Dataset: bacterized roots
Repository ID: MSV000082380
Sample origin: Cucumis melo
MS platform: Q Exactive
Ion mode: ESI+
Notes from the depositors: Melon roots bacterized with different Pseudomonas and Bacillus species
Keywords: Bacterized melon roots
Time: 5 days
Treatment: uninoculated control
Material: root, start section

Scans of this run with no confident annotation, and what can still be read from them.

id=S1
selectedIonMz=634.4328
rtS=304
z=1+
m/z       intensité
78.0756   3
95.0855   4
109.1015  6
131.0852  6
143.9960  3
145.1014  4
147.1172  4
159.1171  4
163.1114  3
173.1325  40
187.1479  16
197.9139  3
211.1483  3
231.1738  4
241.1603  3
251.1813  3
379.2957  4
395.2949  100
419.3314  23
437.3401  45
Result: C36H60NO8+; most likely C36H56O8 as [M+NH4]+. No structure assigned. (p = 0.72).
Annotated peaks: 437.3401 = C30H45O2+ (loss of C6H15NO6); 395.2949 = C27H39O2+; 187.1479 = C14H19+; 173.1325 = C13H17+; 159.1171 = C12H15+; 131.0852 = C10H11+; 109.1015 = C8H13+; 95.0855 = C7H11+

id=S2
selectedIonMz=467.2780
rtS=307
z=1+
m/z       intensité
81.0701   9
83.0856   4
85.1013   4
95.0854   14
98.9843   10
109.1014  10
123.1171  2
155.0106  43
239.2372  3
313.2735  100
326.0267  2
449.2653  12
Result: Best ion formula, uncertain: C22H44O8P+. (p = 0.68).
Annotated peaks: 449.2653 = C22H42O7P+ (loss of H2O); 313.2735 = C19H37O3+ (loss of C3H7O5P); 155.0106 = C3H8O5P+; 109.1014 = C8H13+; 98.9843 = H4O4P+; 95.0854 = C7H11+; 81.0701 = C6H9+

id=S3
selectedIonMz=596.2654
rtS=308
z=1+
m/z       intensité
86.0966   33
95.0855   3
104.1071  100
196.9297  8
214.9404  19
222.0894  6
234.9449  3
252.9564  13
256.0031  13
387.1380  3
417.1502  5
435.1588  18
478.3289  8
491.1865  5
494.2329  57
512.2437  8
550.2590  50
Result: Neutral losses: CH2O2 to 550.2590. Fragments with one fitting formula: 104.1071 C5H14NO+, 86.0966 C5H12N+. Possible markers: 104.1071 (choline), 86.0966 (leucine or isoleucine immonium).

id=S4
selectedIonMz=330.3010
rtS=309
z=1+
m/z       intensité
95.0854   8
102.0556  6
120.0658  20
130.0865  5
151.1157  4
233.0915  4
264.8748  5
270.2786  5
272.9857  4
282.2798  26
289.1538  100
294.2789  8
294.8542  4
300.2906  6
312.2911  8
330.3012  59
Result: Best ion formula, uncertain: C19H40NO3+.

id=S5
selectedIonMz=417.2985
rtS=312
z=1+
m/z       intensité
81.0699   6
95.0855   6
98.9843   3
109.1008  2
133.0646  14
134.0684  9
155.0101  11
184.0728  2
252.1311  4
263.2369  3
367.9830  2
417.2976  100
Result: Fragments with one fitting formula: 109.1008 C8H13+, 95.0855 C7H11+, 81.0699 C6H9+.

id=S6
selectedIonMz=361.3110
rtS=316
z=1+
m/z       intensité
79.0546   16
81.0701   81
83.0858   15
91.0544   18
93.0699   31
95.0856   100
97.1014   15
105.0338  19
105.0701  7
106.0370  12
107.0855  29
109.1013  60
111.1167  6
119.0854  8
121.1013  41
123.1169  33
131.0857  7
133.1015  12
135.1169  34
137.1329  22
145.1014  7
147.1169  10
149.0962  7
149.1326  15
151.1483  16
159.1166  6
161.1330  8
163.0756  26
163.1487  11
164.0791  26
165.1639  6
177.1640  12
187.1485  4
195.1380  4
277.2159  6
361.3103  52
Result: Tentatively the lipid FA 24:3;O (C24H42O3, [M+H-H2O]+). (p = 0.58).
Annotated peaks: 361.3103 = C24H41O2+ (precursor); 277.2159 = C18H29O2+ (loss of C6H12); 177.1640 = C13H21+ (loss of C11H20O2); 165.1639 = C12H21+ (loss of C12H20O2); 163.1487 = C12H19+ (loss of C12H22O2); 163.0756 = C10H11O2+ (loss of C14H30); 161.1330 = C12H17+; 159.1166 = C12H15+; 151.1483 = C11H19+; 149.1326 = C11H17+; 149.0962 = C10H13O+; 147.1169 = C11H15+; 145.1014 = C11H13+; 137.1329 = C10H17+; 135.1169 = C10H15+; 133.1015 = C10H13+; 131.0857 = C10H11+; 123.1169 = C9H15+; 119.0854 = C9H11+; 111.1167 = C8H15+; 109.1013 = C8H13+; 107.0855 = C8H11+; 105.0701 = C8H9+; 105.0338 = C7H5O+; 97.1014 = C7H13+; 95.0856 = C7H11+; 93.0699 = C7H9+; 91.0544 = C7H7+; 83.0858 = C6H11+; 81.0701 = C6H9+; 79.0546 = C6H7+

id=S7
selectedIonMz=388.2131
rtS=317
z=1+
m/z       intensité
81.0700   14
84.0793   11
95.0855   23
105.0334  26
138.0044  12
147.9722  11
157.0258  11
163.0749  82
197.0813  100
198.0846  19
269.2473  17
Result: Fragments with one fitting formula: 95.0855 C7H11+, 81.0700 C6H9+.

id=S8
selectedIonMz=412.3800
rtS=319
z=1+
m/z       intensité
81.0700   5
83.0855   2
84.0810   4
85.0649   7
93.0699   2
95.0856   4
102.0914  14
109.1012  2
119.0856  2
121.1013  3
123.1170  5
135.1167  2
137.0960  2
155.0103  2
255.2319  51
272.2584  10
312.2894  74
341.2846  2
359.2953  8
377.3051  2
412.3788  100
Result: C25H50NO3+; most likely C25H49NO3 as [M+H]+. No structure assigned. Class: Fatty Acyls. (p = 0.89).
Structure candidates for C25H49NO3 [M+H]+, most likely first: CCCCCCCCCCCCCC(=O)OCCN1C(C)(C)CC(O)CC1(C)C (in silico) (0.18); not listed (0.82)
Annotated peaks: 412.3788 = C25H50NO3+ (precursor); 312.2894 = C19H38NO2+ (loss of C6H12O); 272.2584 = C16H34NO2+ (loss of C9H16O); 255.2319 = C16H31O2+ (loss of C9H19NO); 123.1170 = C9H15+; 102.0914 = C5H12NO+; 95.0856 = C7H11+; 85.0649 = C5H9O+; 84.0810 = C5H10N+; 81.0700 = C6H9+

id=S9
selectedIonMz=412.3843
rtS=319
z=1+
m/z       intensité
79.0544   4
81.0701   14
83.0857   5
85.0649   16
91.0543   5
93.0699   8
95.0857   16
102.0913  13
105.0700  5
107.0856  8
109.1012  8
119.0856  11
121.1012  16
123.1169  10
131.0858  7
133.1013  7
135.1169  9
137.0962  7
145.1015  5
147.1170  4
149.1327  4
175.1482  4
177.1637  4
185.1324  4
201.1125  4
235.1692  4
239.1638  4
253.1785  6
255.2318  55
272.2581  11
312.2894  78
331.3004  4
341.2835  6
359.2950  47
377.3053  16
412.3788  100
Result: Fragments with one fitting formula: 149.1327 C11H17+, 147.1170 C11H15+, 145.1015 C11H13+, 137.0962 C9H13O+, 135.1169 C10H15+, 133.1013 C10H13+, 131.0858 C10H11+, 123.1169 C9H15+, 119.0856 C9H11+, 109.1012 C8H13+, 107.0856 C8H11+, 105.0700 C8H9+, 102.0913 C5H12NO+, 95.0857 C7H11+, 93.0699 C7H9+, 91.0543 C7H7+, 85.0649 C5H9O+, 83.0857 C6H11+, 81.0701 C6H9+, 79.0544 C6H7+.

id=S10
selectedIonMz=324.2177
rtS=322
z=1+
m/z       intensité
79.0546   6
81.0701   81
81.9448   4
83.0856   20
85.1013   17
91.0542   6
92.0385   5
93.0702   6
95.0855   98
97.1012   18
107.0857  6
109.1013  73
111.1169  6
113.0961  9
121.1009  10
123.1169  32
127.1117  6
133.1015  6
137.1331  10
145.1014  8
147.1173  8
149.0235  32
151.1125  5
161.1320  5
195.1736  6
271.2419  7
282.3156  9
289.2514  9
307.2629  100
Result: C18H30NO4+; most likely C18H26O4 as [M+NH4]+. No structure assigned. (p = 0.93).
Annotated peaks: 195.1736 = C13H23O+ (loss of C5H7NO3); 161.1320 = C12H17+ (loss of C6H13NO4); 151.1125 = C10H15O+ (loss of C8H15NO3); 149.0235 = C8H5O3+ (loss of C10H25NO); 147.1173 = C11H15+ (loss of C7H15NO4); 145.1014 = C11H13+ (loss of C7H17NO4); 137.1331 = C10H17+ (loss of C8H13NO4); 133.1015 = C10H13+ (loss of C8H17NO4); 127.1117 = C8H15O+ (loss of C10H15NO3); 123.1169 = C9H15+; 113.0961 = C7H13O+; 111.1169 = C8H15+; 109.1013 = C8H13+; 107.0857 = C8H11+; 97.1012 = C7H13+; 95.0855 = C7H11+; 93.0702 = C7H9+; 91.0542 = C7H7+; 85.1013 = C6H13+; 83.0856 = C6H11+; 81.0701 = C6H9+; 79.0546 = C6H7+

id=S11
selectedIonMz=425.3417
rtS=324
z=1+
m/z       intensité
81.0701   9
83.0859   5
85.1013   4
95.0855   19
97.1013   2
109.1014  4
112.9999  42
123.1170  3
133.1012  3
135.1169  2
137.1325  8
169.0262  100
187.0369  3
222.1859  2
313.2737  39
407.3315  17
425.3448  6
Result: Best ion formula, uncertain: C29H45O2+. Some main peaks are unassigned, so the spectrum may be mixed.

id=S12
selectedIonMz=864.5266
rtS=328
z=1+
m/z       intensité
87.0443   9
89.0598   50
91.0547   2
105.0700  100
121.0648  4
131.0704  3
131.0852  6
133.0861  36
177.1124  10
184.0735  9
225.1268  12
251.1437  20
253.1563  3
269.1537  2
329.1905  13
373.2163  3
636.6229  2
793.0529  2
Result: Fragments with one fitting formula: 133.0861 C6H13O3+, 131.0852 C10H11+, 105.0700 C8H9+, 89.0598 C4H9O2+, 87.0443 C4H7O2+. Possible markers: 133.0861 (polyethylene glycol unit), 89.0598 (polyethylene glycol unit).

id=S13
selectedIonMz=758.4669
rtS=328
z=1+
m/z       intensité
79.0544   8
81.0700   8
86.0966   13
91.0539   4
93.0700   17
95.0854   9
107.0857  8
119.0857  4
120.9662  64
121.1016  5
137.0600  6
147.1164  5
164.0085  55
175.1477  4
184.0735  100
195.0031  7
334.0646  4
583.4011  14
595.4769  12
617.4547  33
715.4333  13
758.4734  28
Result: Fragments with one fitting formula: 107.0857 C8H11+, 95.0854 C7H11+, 93.0700 C7H9+, 86.0966 C5H12N+, 81.0700 C6H9+, 79.0544 C6H7+.

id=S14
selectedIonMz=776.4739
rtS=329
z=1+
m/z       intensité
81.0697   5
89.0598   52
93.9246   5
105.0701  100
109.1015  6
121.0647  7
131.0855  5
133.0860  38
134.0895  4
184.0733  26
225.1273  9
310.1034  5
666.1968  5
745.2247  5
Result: Fragments with one fitting formula: 133.0860 C6H13O3+, 121.0647 C8H9O+, 109.1015 C8H13+, 105.0701 C8H9+, 89.0598 C4H9O2+, 81.0697 C6H9+. Possible markers: 133.0860 (polyethylene glycol unit), 89.0598 (polyethylene glycol unit).

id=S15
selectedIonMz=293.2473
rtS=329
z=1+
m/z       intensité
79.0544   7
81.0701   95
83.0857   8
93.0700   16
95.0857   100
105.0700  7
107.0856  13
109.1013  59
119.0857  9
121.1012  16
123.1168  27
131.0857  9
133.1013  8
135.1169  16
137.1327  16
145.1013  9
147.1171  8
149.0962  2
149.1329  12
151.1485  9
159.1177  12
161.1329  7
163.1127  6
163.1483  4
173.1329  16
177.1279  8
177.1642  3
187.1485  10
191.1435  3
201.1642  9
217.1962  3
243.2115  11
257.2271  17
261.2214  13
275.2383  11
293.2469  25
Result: Tentatively the lipid FA 18:3 methyl ester (C19H32O2, [M+H]+). (p = 0.53).
Annotated peaks: 293.2469 = C19H33O2+ (precursor); 275.2383 = C19H31O+ (loss of H2O); 261.2214 = C18H29O+ (loss of CH4O); 257.2271 = C19H29+ (loss of 2 H2O); 243.2115 = C18H27+ (loss of CH6O2); 177.1279 = C12H17O+ (loss of C7H16O); 163.1127 = C11H15O+ (loss of C8H18O); 161.1329 = C12H17+ (loss of C7H16O2); 159.1177 = C12H15+ (loss of C7H18O2); 151.1485 = C11H19+ (loss of C8H14O2); 149.1329 = C11H17+ (loss of C8H16O2); 147.1171 = C11H15+ (loss of C8H18O2); 145.1013 = C11H13+ (loss of C8H20O2); 137.1327 = C10H17+ (loss of C9H16O2); 135.1169 = C10H15+ (loss of C9H18O2); 133.1013 = C10H13+ (loss of C9H20O2); 131.0857 = C10H11+ (loss of C9H22O2); 123.1168 = C9H15+ (loss of C10H18O2); 119.0857 = C9H11+ (loss of C10H22O2); 109.1013 = C8H13+ (loss of C11H20O2); 107.0856 = C8H11+ (loss of C11H22O2); 105.0700 = C8H9+ (loss of C11H24O2); 95.0857 = C7H11+ (loss of C12H22O2); 93.0700 = C7H9+; 83.0857 = C6H11+; 81.0701 = C6H9+; 79.0544 = C6H7+
